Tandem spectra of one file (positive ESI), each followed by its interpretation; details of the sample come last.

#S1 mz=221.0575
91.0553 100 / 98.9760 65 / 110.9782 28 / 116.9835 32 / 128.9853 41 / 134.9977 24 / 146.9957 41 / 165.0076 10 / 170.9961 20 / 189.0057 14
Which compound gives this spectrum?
Probably not a sample metabolite as such: calcium adduct ion, CaC6H15NO5+. Elutes at 183 s.

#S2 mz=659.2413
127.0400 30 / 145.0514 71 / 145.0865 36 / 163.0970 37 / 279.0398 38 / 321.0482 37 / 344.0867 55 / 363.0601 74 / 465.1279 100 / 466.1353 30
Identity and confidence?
Low-mass fragments fit 163.0970 C7H15O4+, 145.0865 C7H13O3+, 145.0514 C7H5N4+. Elutes at 78 s.

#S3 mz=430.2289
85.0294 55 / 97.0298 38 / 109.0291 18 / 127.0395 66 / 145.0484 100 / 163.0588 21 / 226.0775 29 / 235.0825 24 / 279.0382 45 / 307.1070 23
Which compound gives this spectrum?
Likely formula C17H32O11 ([M+NH4]+, ion C17H36NO11+). Elutes at 169 s.

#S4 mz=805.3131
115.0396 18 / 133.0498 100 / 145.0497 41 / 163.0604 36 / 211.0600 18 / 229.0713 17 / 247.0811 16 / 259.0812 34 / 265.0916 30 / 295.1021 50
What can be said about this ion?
Tentative composition C36H53O20+. Elutes at 178 s.
Peak assignments: 115.0396 = C5H7O3+ | 133.0498 = C5H9O4+ | 145.0497 = C6H9O4+ | 163.0604 = C6H11O5+ | 211.0600 = C10H11O5+ | 229.0713 = C10H13O6+ | 259.0812 = C11H15O7+

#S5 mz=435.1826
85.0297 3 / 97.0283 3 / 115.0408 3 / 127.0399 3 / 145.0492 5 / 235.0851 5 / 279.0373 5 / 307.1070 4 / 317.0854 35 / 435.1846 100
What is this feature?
Low-mass fragments fit 127.0399 C6H7O3+, 97.0283 C5H5O2+. Elutes at 163 s.

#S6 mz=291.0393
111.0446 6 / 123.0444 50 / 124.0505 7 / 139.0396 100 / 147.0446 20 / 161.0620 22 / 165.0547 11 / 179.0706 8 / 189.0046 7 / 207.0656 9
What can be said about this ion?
Low-mass fragments fit 139.0396 C7H7O3+, 123.0444 C7H7O2+, 111.0446 C6H7O2+. Elutes at 183 s.

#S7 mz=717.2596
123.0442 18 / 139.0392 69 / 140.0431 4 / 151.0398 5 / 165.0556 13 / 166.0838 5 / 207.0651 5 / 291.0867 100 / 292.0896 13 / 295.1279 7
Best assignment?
Tentative composition C32H45O18+. Elutes at 89 s.
Peak assignments: 123.0442 = C7H7O2+ | 139.0392 = C7H7O3+ | 151.0398 = C8H7O3+ | 165.0556 = C9H9O3+ | 207.0651 = C11H11O4+ | 291.0867 = C15H15O6+

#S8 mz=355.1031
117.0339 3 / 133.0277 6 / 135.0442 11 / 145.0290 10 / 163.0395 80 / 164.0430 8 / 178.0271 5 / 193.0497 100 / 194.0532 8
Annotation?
Tentatively Chlorogenic Acid, O=C(C=Cc1ccc(O)c(O)c1)OC1CC(O)(C(=O)O)CC(O)C1O or a related isomer (C16H18O9, [M+H]+). Elutes at 127 s.
Peak assignments: 135.0442 = C8H7O2+ | 145.0290 = C9H5O2+ | 163.0395 = C9H7O3+ | 193.0497 = C10H9O4+
Chance of each structure for C16H18O9 [M+H]+: 0.38 Chlorogenic Acid, O=C(C=Cc1ccc(O)c(O)c1)OC1CC(O)(C(=O)O)CC(O)C1O | 0.12 Scopolin, COc1cc2ccc(=O)oc2cc1OC1OC(CO)C(O)C(O)C1O | 0.05 Magnolioside, COc1cc2oc(=O)ccc2cc1OC1OC(CO)C(O)C(O)C1O | 0.45 something else

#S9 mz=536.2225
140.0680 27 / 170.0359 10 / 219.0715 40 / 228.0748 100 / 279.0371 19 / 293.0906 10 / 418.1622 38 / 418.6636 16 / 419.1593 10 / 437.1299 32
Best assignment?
Not annotated. Elutes at 69 s.

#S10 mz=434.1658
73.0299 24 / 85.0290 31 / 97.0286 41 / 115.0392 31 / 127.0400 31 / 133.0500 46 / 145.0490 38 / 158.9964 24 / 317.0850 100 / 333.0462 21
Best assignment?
Ion formula C18H28NO11+; adduct and structure open. Elutes at 173 s.
Peak assignments: 85.0290 = C4H5O2+ | 97.0286 = C5H5O2+ | 115.0392 = C5H7O3+ | 127.0400 = C6H7O3+ | 133.0500 = C5H9O4+ | 333.0462 = C12H13O11+

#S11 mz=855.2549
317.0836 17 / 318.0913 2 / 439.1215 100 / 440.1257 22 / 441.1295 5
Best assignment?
Tentatively O=C(OC1OC(COC2OCC(O)C(O)C2O)C(O)C(O)C1O)c1ccccc1 or a related isomer (C18H24O11, [2M+Na]+). This ion alone may not settle the call. Elutes at 172 s.
Peak assignments: 439.1215 = C18H24NaO11+

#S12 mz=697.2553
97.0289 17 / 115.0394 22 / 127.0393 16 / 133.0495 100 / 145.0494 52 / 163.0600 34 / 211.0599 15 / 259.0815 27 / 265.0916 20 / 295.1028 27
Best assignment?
Likely formula C29H44O19 ([M+H]+, ion C29H45O19+). Elutes at 181 s.
Peak assignments: 97.0289 = C5H5O2+ | 115.0394 = C5H7O3+ | 127.0393 = C6H7O3+ | 133.0495 = C5H9O4+ | 145.0494 = C6H9O4+ | 163.0600 = C6H11O5+ | 211.0599 = C10H11O5+ | 259.0815 = C11H15O7+ | 295.1028 = C11H19O9+

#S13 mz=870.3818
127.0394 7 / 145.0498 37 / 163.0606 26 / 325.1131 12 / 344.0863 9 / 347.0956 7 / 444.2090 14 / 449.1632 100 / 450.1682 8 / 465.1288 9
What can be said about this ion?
Low-mass fragments fit 163.0606 C6H11O5+, 145.0498 C6H9O4+, 127.0394 C6H7O3+. Elutes at 88 s.

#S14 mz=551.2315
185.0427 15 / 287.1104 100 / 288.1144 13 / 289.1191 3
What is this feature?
Tentative composition C22H40NaO14+. Elutes at 99 s.
Peak assignments: 185.0427 = C6H10NaO5+ | 287.1104 = C11H20NaO7+

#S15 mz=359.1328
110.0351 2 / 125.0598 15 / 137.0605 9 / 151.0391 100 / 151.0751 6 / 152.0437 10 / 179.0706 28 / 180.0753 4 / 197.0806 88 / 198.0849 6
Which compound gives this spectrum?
Tentatively COc1cc(C(=O)CCOC2OC(CO)C(O)C(O)C2O)ccc1O or a related isomer (C16H22O9, [M+H]+). Elutes at 153 s.
Peak assignments: 125.0598 = C7H9O2+ | 137.0605 = C8H9O2+ | 151.0391 = C8H7O3+ | 151.0751 = C9H11O2+ | 179.0706 = C10H11O3+ | 197.0806 = C10H13O4+
Chance of each structure for C16H22O9 [M+H]+: 0.15 COc1cc(C(=O)CCOC2OC(CO)C(O)C(O)C2O)ccc1O | 0.85 something else

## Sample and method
Source given for the study: food metagenome
Mass spectrometer: maXis
Material: blenham apricot
Project: GFOP - subsets - Qemistree
